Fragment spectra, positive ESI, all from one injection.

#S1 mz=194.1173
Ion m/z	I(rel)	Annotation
194.1172	100	C11H16NO2+ (precursor)
135.0440	73	C8H7O2+
58.0658	17	C3H8N+
107.0491	4	C7H7O+
Assignment: Tentatively (4-carboxyphenyl)methyl-trimethylazanium, C[N+](C)(C)Cc1ccc(C(=O)O)cc1 (C11H16NO2, [M]+). It comes off at 16.5 min.
Chance of each structure for C11H16NO2 [M]+: 58% (4-carboxyphenyl)methyl-trimethylazanium, C[N+](C)(C)Cc1ccc(C(=O)O)cc1; 6% (3-carboxyphenyl)methyl-trimethylazanium, C[N+](C)(C)Cc1cccc(C(=O)O)c1; 36% not listed

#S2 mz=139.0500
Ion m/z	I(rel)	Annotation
121.0398	100	C6H5N2O+
139.0501	58	C6H7N2O2+ (precursor)
95.0606	20	C5H7N2+
93.0449	19	C5H5N2+
121.0759	16
96.0686	11
97.0763	11
110.0838	5
83.0605	4	C4H7N2+
81.0452	4
70.0404	3
94.0655	3
Assignment: Likely Urocanic acid, O=C(O)C=Cc1cnc[nH]1 or a close isomer (C6H6N2O2, [M+H]+). Class: Azoles. It comes off at 16.5 min.
Chance of each structure for C6H6N2O2 [M+H]+: 49% Urocanic acid, O=C(O)C=Cc1cnc[nH]1; 51% not listed

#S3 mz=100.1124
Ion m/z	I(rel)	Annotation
83.0860	100	C6H11+
55.0550	51	C4H7+
100.1121	24	C6H14N+ (precursor)
83.0608	12
57.0454	10
83.0242	9
56.0502	9	C3H6N+
82.0655	7
72.0449	6
Assignment: Tentative composition C6H14N+. Class: Organonitrogen compounds. It comes off at 16.6 min.

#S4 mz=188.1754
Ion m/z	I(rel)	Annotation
72.0814	100	C4H10N+
100.0760	98	C5H10NO+
171.1486	33	C9H19N2O+
188.1752	21	C9H22N3O+ (precursor)
117.1024	11	C5H13N2O+
Assignment: Tentatively N1-Acetylspermidine, CC(=O)NCCCNCCCCN (C9H21N3O, [M+H]+). Class: Carboximidic acids and derivatives. It comes off at 16.6 min.
Chance of each structure for C9H21N3O [M+H]+: 52% N1-Acetylspermidine, CC(=O)NCCCNCCCCN; 6% N8-Acetylspermidine, CC(=O)NCCCCNCCCN; 42% not listed

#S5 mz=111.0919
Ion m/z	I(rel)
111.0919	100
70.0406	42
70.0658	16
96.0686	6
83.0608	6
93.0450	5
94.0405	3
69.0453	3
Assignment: Tentative composition C6H11N2+. It comes off at 16.7 min.

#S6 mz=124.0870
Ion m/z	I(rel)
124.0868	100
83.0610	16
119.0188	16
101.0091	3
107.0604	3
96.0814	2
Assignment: Ion formula C6H10N3+; adduct and structure open. A better scan would help confirm this. It comes off at 16.7 min.

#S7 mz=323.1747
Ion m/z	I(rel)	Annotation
280.1201	100	C17H16N2O2+•
323.1762	99	C20H23N2O2+ (precursor)
265.0963	81
281.1283	38	C17H17N2O2+
208.1566	20
239.0794	7
261.2551	5
265.0087	5
163.8670	5
Assignment: [M+H]+ of C20H22N2O2, probably 1,4-Bis(N-isopropylamino)anthraquinone, CC(C)Nc1ccc(NC(C)C)c2c1C(=O)c1ccccc1C2=O. Class: Anthracenes. It comes off at 17.0 min.
Chance of each structure for C20H22N2O2 [M+H]+: 81% 1,4-Bis(N-isopropylamino)anthraquinone, CC(C)Nc1ccc(NC(C)C)c2c1C(=O)c1ccccc1C2=O; 19% not listed

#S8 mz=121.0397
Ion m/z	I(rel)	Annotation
121.0396	100	C6H5N2O+ (precursor)
93.0451	88	C5H5N2+
93.0707	7
Assignment: Tentative composition C6H5N2O+. Another ion of the same compound would help confirm this. It comes off at 17.0 min.

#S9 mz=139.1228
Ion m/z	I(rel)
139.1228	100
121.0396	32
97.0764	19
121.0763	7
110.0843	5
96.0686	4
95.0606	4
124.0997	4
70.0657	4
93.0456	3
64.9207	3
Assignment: Tentative composition C8H15N2+. It comes off at 17.1 min.

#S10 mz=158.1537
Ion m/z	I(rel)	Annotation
158.1538	100	C9H20NO+ (precursor)
58.0658	24	C3H8N+
102.0914	8	C5H12NO+
123.1166	7	C9H15+
85.0647	1	C5H9O+
98.0603	1
88.0865	1
57.0706	1	C4H9+
151.1492	1
50.9746	1
58.0225	1
Assignment: [M+H]+ of C9H19NO, probably 2,2,6,6-Tetramethyl-4-piperidinol, CC1(C)CC(O)CC(C)(C)N1. It comes off at 17.3 min.
Chance of each structure for C9H19NO [M+H]+: 76% 2,2,6,6-Tetramethyl-4-piperidinol, CC1(C)CC(O)CC(C)(C)N1; 24% not listed

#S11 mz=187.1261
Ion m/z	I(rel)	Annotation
88.0221	100	C3H6NS+
187.1260	31	C9H19N2S+ (precursor)
83.0862	23	C6H11+
109.0763	18	C6H9N2+
169.0983	6
72.9053	6
151.0860	5
95.0608	4	C5H7N2+
123.0915	4
174.1389	4
71.0426	4
Assignment: Ion C9H19N2S+, likely [M+H]+ of C9H18N2S; structure open. A better scan would help confirm this. It comes off at 17.4 min.
Chance of each structure for C9H18N2S [M+H]+: 8% 3-cyclohexyl-1,1-dimethylthiourea, CN(C)C(=S)NC1CCCCC1; 4% 3-butyl-2,3,6,7-tetrahydro-1,4-thiazepin-5-amine, CCCCC1CSCCC(N)=N1; 88% not listed

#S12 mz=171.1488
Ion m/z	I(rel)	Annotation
171.1490	100	C9H19N2O+ (precursor)
89.0714	80	C3H9N2O+
72.0450	66	C3H6NO+
83.0861	16	C6H11+
153.1022	10
55.0550	5	C4H7+
135.0915	3
Assignment: Ion C9H19N2O+, likely [M+H]+ of C9H18N2O; structure open. It comes off at 17.5 min.
Chance of each structure for C9H18N2O [M+H]+: 28% 3-Cyclohexyl-1,1-dimethylurea, CN(C)C(=O)NC1CCCCC1; 72% not listed

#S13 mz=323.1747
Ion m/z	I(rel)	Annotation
280.1202	100	C17H16N2O2+•
323.1752	99	C20H23N2O2+ (precursor)
265.0970	73	C16H13N2O2+
281.1288	30	C17H17N2O2+
210.7641	6
282.1742	4
101.1099	4
62.9301	3
Assignment: [M+H]+ of C20H22N2O2, probably 1,4-Bis(N-isopropylamino)anthraquinone, CC(C)Nc1ccc(NC(C)C)c2c1C(=O)c1ccccc1C2=O. Class: Anthracenes. It comes off at 17.6 min.
Chance of each structure for C20H22N2O2 [M+H]+: 82% 1,4-Bis(N-isopropylamino)anthraquinone, CC(C)Nc1ccc(NC(C)C)c2c1C(=O)c1ccccc1C2=O; 18% not listed

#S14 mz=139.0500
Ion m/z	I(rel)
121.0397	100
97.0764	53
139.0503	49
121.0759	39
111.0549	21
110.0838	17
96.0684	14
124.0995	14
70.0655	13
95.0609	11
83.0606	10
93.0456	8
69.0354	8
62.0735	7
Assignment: Ion C6H7N2O2+, likely [M+H]+ of C6H6N2O2; structure open. It comes off at 17.7 min.

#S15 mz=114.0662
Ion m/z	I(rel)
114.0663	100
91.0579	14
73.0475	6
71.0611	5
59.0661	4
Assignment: Likely siloxane background ion. A better scan would help confirm this. It comes off at 17.7 min.

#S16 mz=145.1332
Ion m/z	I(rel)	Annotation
60.0815	100	C3H10N+
145.1334	43	C7H17N2O+ (precursor)
61.0403	31
103.0868	16	C4H11N2O+
121.9665	11
Assignment: [M+H]+ of C7H16N2O; a weak lead is 1,3-Dipropan-2-ylurea, CC(C)NC(=O)NC(C)C or something close to it. Class: Organic carbonic acids and derivatives. It comes off at 17.8 min.
Chance of each structure for C7H16N2O [M+H]+: 50% 1,3-Dipropan-2-ylurea, CC(C)NC(=O)NC(C)C; 50% not listed

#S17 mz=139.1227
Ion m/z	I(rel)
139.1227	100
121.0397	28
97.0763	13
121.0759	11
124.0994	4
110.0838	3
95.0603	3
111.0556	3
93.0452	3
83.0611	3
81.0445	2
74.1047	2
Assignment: Tentative composition C8H15N2+. It comes off at 17.8 min.

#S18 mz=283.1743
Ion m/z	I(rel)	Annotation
89.0601	100	C4H9O2+
133.0857	45	C6H13O3+
119.0493	33	C8H7O+
206.9580	23
283.1758	7	C12H27O7+ (precursor)
177.1124	6	C8H17O4+
121.9325	3
81.9469	3
Assignment: Tentatively Hexaethylene glycol, OCCOCCOCCOCCOCCOCCO (C12H26O7, [M+H]+). Class: Organooxygen compounds. It comes off at 17.8 min.
Chance of each structure for C12H26O7 [M+H]+: 62% Hexaethylene glycol, OCCOCCOCCOCCOCCOCCO; 3% COC(COCCOCCOCCOCCO)OC; 35% not listed

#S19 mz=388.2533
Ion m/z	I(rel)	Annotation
105.0701	100	C8H9+
89.0602	82	C4H9O2+
371.2263	57
106.0736	42
133.0862	39	C6H13O3+
177.1119	8	C8H17O4+
101.8612	6
344.6740	6
58.8993	5
Assignment: [M+NH4]+ of C16H34O9, probably Octaethylene glycol, OCCOCCOCCOCCOCCOCCOCCOCCO. It comes off at 17.8 min.
Chance of each structure for C16H34O9 [M+NH4]+: 79% Octaethylene glycol, OCCOCCOCCOCCOCCOCCOCCOCCO; 21% not listed

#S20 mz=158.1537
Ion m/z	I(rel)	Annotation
158.1538	100	C9H20NO+ (precursor)
58.0658	24	C3H8N+
123.1169	7	C9H15+
102.0922	5	C5H12NO+
85.0654	3	C5H9O+
57.0707	2	C4H9+
140.1072	1
98.9758	1
134.9966	1
116.9860	1
81.0703	1
Assignment: [M+H]+ of C9H19NO, probably 2,2,6,6-Tetramethyl-4-piperidinol, CC1(C)CC(O)CC(C)(C)N1. It comes off at 17.9 min.
Chance of each structure for C9H19NO [M+H]+: 76% 2,2,6,6-Tetramethyl-4-piperidinol, CC1(C)CC(O)CC(C)(C)N1; 24% not listed

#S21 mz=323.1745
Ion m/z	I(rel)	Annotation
280.1203	100	C17H16N2O2+•
323.1749	85	C20H23N2O2+ (precursor)
265.0966	71	C16H13N2O2+
281.1275	31
239.0798	4
297.1274	3
157.1885	3
241.1988	3
Assignment: [M+H]+ of C20H22N2O2, probably 1,4-Bis(N-isopropylamino)anthraquinone, CC(C)Nc1ccc(NC(C)C)c2c1C(=O)c1ccccc1C2=O. Class: Anthracenes. It comes off at 18.0 min.
Chance of each structure for C20H22N2O2 [M+H]+: 82% 1,4-Bis(N-isopropylamino)anthraquinone, CC(C)Nc1ccc(NC(C)C)c2c1C(=O)c1ccccc1C2=O; 18% not listed

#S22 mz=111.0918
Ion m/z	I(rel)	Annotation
111.0918	100	C6H11N2+ (precursor)
70.0657	16	C4H8N+
70.0406	14
96.0686	5
83.0610	4	C4H7N2+
69.0453	2	C3H5N2+
93.0450	1
84.0812	1	C5H10N+
Assignment: Tentative composition C6H11N2+. It comes off at 18.1 min.

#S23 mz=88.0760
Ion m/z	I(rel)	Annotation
88.0762	100	C4H10NO+ (precursor)
70.0658	40	C4H8N+
72.9988	4
Assignment: Ion formula C4H10NO+; adduct and structure open. It comes off at 18.2 min.
Chance of each structure: 28% Diethanolamine, OCCNCCO as [M+H-H2O]+; 5% 1,2-dimethylaziridin-2-ol, CN1CC1(C)O as [M+H]+; 4% 2-(1-Aziridinyl)ethanol, OCCN1CC1 as [M+H]+; 63% not listed

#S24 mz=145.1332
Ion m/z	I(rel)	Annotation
60.0815	100	C3H10N+
145.1332	44	C7H17N2O+ (precursor)
61.0404	24
103.0867	16	C4H11N2O+
121.9662	11
Assignment: [M+H]+ of C7H16N2O; a weak lead is 1,3-Dipropan-2-ylurea, CC(C)NC(=O)NC(C)C or something close to it. Class: Organic carbonic acids and derivatives. It comes off at 18.4 min.
Chance of each structure for C7H16N2O [M+H]+: 50% 1,3-Dipropan-2-ylurea, CC(C)NC(=O)NC(C)C; 50% not listed

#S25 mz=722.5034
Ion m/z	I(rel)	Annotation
89.0602	100	C4H9O2+
59.0611	93
133.0858	58	C6H13O3+
722.4990	38	C37H72NO12+ (precursor)
291.2314	34	C19H31O2+
71.0863	30	C5H11+
87.0444	28	C4H7O2+
85.1017	26	C6H13+
247.2052	25	C17H27O+
705.4768	22	C37H69O12+
57.0705	19	C4H9+
147.0806	11	C10H11O+
121.0647	11	C8H9O+
177.1116	10	C8H17O4+
682.9924	6
165.0909	6	C10H13O2+
308.9729	6
249.2787	5
Assignment: [M+NH4]+ of C37H68O12; a weak lead is CCCCCCCCCc1ccc(OCCOCCOCCOCCOCCOCCOCCOCCOCCOCCOCCO)cc1 or something close to it. Class: Phenol ethers. It comes off at 18.4 min.
Chance of each structure for C37H68O12 [M+NH4]+: 26% CCCCCCCCCc1ccc(OCCOCCOCCOCCOCCOCCOCCOCCOCCOCCOCCO)cc1; 11% CCCCCCC(C)(C)c1ccc(OCCOCCOCCOCCOCCOCCOCCOCCOCCOCCOCCO)cc1; 7% CCC(C)CCC(CC)c1ccc(OCCOCCOCCOCCOCCOCCOCCOCCOCCOCCOCCO)cc1; 56% not listed

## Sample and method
Source: Homo sapiens
Acquired on: Q-Exactive HF
Treatment: after mindfulness training
Time: after training
Dataset: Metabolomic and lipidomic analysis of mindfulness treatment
